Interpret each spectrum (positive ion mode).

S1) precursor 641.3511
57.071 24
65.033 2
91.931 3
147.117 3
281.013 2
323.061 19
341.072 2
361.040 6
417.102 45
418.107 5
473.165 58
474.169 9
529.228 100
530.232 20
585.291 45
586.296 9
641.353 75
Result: Mass differences fit C4H8 to 585.291. Small ions: 57.071 C4H9+. RT = 12.4 min

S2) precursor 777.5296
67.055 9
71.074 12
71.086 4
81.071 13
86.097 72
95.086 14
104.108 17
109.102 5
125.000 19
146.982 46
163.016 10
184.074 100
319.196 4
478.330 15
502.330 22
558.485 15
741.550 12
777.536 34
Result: Small ions: 104.108 C5H14NO+, 95.086 C7H11+, 86.097 C5H12N+, 81.071 C6H9+, 67.055 C5H7+. Often a marker: 104.108 (choline); isomers are possible. RT = 12.4 min

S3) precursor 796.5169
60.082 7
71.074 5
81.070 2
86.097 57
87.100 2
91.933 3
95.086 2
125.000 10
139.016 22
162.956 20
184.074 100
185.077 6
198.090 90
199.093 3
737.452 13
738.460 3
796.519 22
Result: Small ions: 86.097 C5H12N+, 60.082 C3H10N+. RT = 12.4 min

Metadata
Organism or sample type: Homo sapiens
Mass spectrometer: Q-Exactive
Preparation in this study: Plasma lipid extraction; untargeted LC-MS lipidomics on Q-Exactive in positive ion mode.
Clinical group: early-stage lung cancer
Method: positive mode LC-MS, Q-Exactive
Material: plasma
Dataset: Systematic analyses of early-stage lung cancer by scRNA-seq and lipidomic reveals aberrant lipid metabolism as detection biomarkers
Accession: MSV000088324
